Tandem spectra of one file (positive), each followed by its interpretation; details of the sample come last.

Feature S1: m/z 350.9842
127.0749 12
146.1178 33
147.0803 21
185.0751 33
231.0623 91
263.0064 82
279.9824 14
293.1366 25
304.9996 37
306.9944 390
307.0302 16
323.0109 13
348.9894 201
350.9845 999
Mass differences fit CO2 to 306.9944. Low-mass fragments fit 146.1178 C7H16NO2+. No confident formula. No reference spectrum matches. Eluted at 6.5 min.

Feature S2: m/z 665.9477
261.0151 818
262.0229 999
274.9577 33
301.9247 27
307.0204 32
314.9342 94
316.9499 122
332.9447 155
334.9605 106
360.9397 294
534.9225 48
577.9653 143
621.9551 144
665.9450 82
Reads as inorganic or metal-containing ion. Eluted at 6.6 min.

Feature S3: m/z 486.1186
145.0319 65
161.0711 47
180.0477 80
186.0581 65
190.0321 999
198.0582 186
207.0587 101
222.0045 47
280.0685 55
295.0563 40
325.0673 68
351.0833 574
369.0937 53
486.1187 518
Best ion formula, uncertain: C20H28N3O5S3+. Eluted at 6.4 min.
Ranked candidates for C20H27N3O5S3 [M+H]+: CSCC(NC(=O)C(C)C(O)C1CSC(C2CSC(c3ccccc3O)=N2)N1)C(=O)O (in silico), p=9%; CC(C(=O)NC(CCS)C(=O)O)C(O)C1CSC(C2CSC(c3ccccc3O)=N2)N1 (in silico), p=8%; something else, p=83%
Fragment ions: 145.0319 = C6H9O2S+; 161.0711 = C9H9N2O+; 180.0477 = C9H10NOS+; 186.0581 = C8H12NO2S+; 190.0321 = C10H8NOS+; 198.0582 = C9H12NO2S+; 207.0587 = C10H11N2OS+; 222.0045 = C10H8NOS2+; 280.0685 = C10H18NO4S2+; 295.0563 = C13H15N2O2S2+; 325.0673 = C14H17N2O3S2+; 351.0833 = C16H19N2O3S2+; 369.0937 = C16H21N2O4S2+; 486.1187 = precursor

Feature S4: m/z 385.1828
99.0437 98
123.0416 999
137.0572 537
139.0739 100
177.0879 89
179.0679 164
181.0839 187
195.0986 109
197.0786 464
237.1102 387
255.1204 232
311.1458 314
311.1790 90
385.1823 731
Best ion formula, uncertain: C17H30NaO8+. Eluted at 6.5 min.
Fragment ions: 99.0437 = C5H7O2+; 123.0416 = C5H8NaO2+; 137.0572 = C6H10NaO2+; 139.0739 = C6H12NaO2+; 177.0879 = C9H14NaO2+; 179.0679 = C8H12NaO3+; 181.0839 = C8H14NaO3+; 195.0986 = C9H16NaO3+; 197.0786 = C8H14NaO4+; 237.1102 = C11H18NaO4+; 255.1204 = C11H20NaO5+; 311.1458 = C14H24NaO6+ loss of C3H6O2; 385.1823 = precursor

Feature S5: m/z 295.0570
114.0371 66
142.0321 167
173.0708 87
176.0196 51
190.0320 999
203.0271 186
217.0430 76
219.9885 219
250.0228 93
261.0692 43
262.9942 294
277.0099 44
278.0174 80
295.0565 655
Likely formula C13H14N2O2S2 ([M+H]+, ion C13H15N2O2S2+). Eluted at 6.7 min.
Fragment ions: 114.0371 = C5H8NS+; 142.0321 = C6H8NOS+; 173.0708 = C10H9N2O+; 176.0196 = C6H10NOS2+; 190.0320 = C10H8NOS+; 203.0271 = C10H7N2OS+ loss of C3H8OS; 217.0430 = C11H9N2OS+ loss of C2H6OS; 219.9885 = C10H6NOS2+ loss of C3H9NO; 261.0692 = C13H13N2O2S+ loss of H2S; 295.0565 = precursor

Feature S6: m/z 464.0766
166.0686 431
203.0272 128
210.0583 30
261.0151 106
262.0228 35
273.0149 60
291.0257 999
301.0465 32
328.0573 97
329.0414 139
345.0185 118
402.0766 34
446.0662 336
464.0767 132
Best ion formula, uncertain: C20H22N3O4S3+. Eluted at 6.6 min.
Fragment ions: 166.0686 = C9H12NS+; 203.0272 = C10H7N2OS+; 261.0151 = C12H9N2OS2+; 273.0149 = C13H9N2OS2+; 291.0257 = C13H11N2O2S2+; 328.0573 = C16H14N3OS2+; 329.0414 = C16H13N2O2S2+; 345.0185 = C16H13N2OS3+; 446.0662 = C20H20N3O3S3+ loss of H2O; 464.0767 = precursor

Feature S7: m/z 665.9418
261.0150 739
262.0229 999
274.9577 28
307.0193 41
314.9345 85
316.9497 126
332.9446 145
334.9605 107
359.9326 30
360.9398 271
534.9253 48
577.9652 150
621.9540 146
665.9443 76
Reads as inorganic or metal-containing ion. Eluted at 6.6 min.

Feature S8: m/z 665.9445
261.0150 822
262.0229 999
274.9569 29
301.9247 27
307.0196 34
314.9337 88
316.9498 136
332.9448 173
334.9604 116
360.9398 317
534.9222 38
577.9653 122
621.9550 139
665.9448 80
Reads as inorganic or metal-containing ion. Eluted at 6.6 min.

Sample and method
Organism or sample type: Escherichia coli
Acquired on: Q Exactive
Preparation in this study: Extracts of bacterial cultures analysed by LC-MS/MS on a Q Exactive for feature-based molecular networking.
Strain: Nissle
Data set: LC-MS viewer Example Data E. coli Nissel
Tags: LC-MS viewer, Feature-based Molecular Networking, Metabolomics, Test Data, KO Mutant, E. coli Nissel
